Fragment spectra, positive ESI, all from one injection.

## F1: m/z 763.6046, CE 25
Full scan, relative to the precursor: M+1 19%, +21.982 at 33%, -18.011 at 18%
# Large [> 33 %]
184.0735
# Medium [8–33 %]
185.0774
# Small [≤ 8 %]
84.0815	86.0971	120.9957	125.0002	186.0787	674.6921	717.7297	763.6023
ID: Likely the lipid PC 34:0 (C42H84NO8P, [M+H]+). What was isolated is the M+1 isotope of that ion. RT 664 s.

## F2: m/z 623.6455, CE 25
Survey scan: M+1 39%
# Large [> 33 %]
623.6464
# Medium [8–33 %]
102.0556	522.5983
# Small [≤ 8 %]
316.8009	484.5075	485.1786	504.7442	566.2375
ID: Candidate ion formulas, none certain: C40H83N2O2+ (score 0.73, explains 53%). Top candidate: [M+H]+ of C40H82N2O2. Assuming C40H83N2O2+: fragment formulas: 522.5983 C36H76N+, 102.0556 C4H8NO2+. RT 664 s.

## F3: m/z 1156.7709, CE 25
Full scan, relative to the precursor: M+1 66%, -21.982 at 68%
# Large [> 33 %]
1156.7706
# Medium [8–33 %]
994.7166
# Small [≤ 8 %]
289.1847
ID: Likely formula C60H111NO18 ([M+Na]+, ion C60H111NNaO18+). RT 673 s.
Ranked candidates for C60H111NO18 [M+Na]+: CCCCCCCCC=CCCCCCCCCCCCCCC(=O)NC(COC1OC(CO)C(OC2OC(CO)C(OC3OC(CO)C(O)C(O)C3O)C(O)C2O)C(O)C1O)C(O)C=CCCCCCCCCCCCCC 7%; iGb3Cer d18:1/24:1, CCCCCCCCC=CCCCCCCCCCCCCCC(=O)NC(COC1OC(CO)C(OC2OC(CO)C(O)C(OC3OC(CO)C(O)C(O)C3O)C2O)C(O)C1O)C(O)C=CCCCCCCCCCCCCC 6%; other 87%

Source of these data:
Organism: Homo sapiens
Acquired on: Thermo Q Exactive Orbitrap
Method: positive ion mode
Extract: methanol-chloroform lipid extraction
Material: renal cancer cells
Medium: DMEM with 10% fetal bovine serum
Genotype: STBD1 knockdown (shSTBD1)
Strain: RCC4
Project: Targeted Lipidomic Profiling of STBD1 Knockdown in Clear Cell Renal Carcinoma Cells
